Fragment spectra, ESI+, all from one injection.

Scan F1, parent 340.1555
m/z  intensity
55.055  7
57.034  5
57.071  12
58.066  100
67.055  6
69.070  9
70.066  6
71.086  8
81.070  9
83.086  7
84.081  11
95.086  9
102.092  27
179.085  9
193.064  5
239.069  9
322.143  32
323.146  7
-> Fragments with one fitting formula: 102.092 C5H12NO+, 95.086 C7H11+, 84.081 C5H10N+, 81.070 C6H9+, 69.070 C5H9+. Eluted at 142 s.

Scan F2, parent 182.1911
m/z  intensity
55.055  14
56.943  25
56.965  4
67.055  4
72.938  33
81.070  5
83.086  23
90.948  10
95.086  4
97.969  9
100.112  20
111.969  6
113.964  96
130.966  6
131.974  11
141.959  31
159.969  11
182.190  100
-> Peaks explained: 100.112 C6H14N+, 83.086 C6H11+. Composition C12H24N+; not identified further. Some main peaks are unassigned, so the spectrum may be mixed. Eluted at 142 s.

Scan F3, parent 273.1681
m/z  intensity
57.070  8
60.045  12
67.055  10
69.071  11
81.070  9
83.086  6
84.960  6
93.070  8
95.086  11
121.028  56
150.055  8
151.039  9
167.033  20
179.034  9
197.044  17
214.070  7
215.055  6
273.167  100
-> Fragments with one fitting formula: 95.086 C7H11+, 81.070 C6H9+, 69.071 C5H9+, 67.055 C5H7+, 57.070 C4H9+. Eluted at 143 s.

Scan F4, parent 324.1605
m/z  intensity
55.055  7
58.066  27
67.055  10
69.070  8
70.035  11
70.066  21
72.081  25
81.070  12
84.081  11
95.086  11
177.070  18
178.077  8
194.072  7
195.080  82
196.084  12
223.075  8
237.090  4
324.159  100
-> C20H22NO3+; most likely C20H21NO3 as [M+H]+. No structure assigned. This scan alone may not settle the call. Estimated probability 0.83. Eluted at 144 s.

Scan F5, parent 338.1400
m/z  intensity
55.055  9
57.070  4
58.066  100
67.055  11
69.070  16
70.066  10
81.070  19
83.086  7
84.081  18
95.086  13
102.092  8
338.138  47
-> Fragments with one fitting formula: 95.086 C7H11+, 84.081 C5H10N+, 81.070 C6H9+, 69.070 C5H9+, 67.055 C5H7+. Eluted at 145 s.

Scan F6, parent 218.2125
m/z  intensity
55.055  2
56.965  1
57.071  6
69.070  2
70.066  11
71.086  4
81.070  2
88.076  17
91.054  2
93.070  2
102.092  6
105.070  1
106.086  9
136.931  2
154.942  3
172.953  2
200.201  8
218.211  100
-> [M+H]+ of C12H27NO2; best candidate, uncertain: 2-[2-hydroxyethyl(octyl)amino]ethanol, CCCCCCCCN(CCO)CCO. Class: Organonitrogen compounds. Estimated probability 0.56. Eluted at 145 s.
Chance of each structure: 2-[2-hydroxyethyl(octyl)amino]ethanol, CCCCCCCCN(CCO)CCO as [M+H]+ 56%; Dodecanoic acid, CCCCCCCCCCCC(=O)O as [M+NH4]+ 7%; other 37%

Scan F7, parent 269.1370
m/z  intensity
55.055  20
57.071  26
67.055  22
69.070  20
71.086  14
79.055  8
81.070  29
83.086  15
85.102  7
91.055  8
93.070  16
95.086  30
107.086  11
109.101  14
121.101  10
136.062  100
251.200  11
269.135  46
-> Best ion formula, uncertain: C12H22NaO5+. The call may need more than this one scan. Estimated probability 0.52. Eluted at 148 s.

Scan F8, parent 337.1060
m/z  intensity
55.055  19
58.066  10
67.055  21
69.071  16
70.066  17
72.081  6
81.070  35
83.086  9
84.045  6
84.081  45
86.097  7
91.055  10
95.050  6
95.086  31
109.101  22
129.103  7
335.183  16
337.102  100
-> Fragments with one fitting formula: 109.101 C8H13+, 95.086 C7H11+, 84.081 C5H10N+, 81.070 C6H9+, 67.055 C5H7+. Eluted at 148 s.

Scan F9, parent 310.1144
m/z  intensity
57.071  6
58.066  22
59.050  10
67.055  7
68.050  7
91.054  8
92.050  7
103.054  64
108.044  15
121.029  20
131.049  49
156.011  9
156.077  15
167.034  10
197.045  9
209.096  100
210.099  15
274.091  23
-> Composition C11H20NO9+; not identified further. This scan alone may not settle the call. Estimated probability 0.90. Eluted at 148 s.

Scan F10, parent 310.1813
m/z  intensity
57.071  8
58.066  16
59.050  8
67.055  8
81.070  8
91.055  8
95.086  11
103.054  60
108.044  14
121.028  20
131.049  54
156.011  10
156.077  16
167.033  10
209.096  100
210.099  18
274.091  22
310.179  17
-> Best ion formula, uncertain: C20H24NO2+. This scan alone may not settle the call. Estimated probability 0.69. Eluted at 148 s.

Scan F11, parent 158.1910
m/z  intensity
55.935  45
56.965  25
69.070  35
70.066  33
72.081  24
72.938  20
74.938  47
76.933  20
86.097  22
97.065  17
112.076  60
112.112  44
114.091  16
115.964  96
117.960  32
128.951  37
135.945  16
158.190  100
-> Fragments with one fitting formula: 86.097 C5H12N+, 72.081 C4H10N+. Eluted at 149 s.

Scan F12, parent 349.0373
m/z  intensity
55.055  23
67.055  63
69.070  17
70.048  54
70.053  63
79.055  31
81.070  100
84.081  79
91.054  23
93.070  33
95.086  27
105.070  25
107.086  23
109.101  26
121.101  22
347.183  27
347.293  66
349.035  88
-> Fragments with one fitting formula: 93.070 C7H9+, 84.081 C5H10N+, 81.070 C6H9+, 79.055 C6H7+, 67.055 C5H7+. Eluted at 151 s.

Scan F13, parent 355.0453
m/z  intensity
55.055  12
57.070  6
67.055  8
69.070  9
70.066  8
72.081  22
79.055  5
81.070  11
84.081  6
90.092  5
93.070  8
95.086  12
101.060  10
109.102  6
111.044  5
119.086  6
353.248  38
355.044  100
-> Fragments with one fitting formula: 101.060 C5H9O2+, 95.086 C7H11+, 81.070 C6H9+, 72.081 C4H10N+, 69.070 C5H9+. Eluted at 151 s.

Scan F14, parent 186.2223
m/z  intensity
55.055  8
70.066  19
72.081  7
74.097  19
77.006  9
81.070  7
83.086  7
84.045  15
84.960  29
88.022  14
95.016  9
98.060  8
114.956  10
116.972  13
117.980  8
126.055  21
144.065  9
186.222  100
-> Best ion formula, uncertain: C12H28N+. This scan alone may not settle the call. Eluted at 152 s.

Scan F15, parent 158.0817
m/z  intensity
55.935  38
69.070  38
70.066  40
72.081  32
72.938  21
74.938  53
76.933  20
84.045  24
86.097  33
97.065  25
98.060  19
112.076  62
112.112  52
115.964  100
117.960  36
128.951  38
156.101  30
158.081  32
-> Fragment formulas: 112.076 C6H10NO+, 86.097 C5H12N+, 70.066 C4H8N+, 69.070 C5H9+. C7H12NO3+; most likely C7H11NO3 as [M+H]+. No structure assigned. Eluted at 152 s.

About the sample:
Instrument: Q Exactive Plus
Study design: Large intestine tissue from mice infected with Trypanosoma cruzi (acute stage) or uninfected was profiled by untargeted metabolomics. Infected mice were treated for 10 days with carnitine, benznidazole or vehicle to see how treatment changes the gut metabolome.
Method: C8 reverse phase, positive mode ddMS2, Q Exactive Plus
Run type: blank
Data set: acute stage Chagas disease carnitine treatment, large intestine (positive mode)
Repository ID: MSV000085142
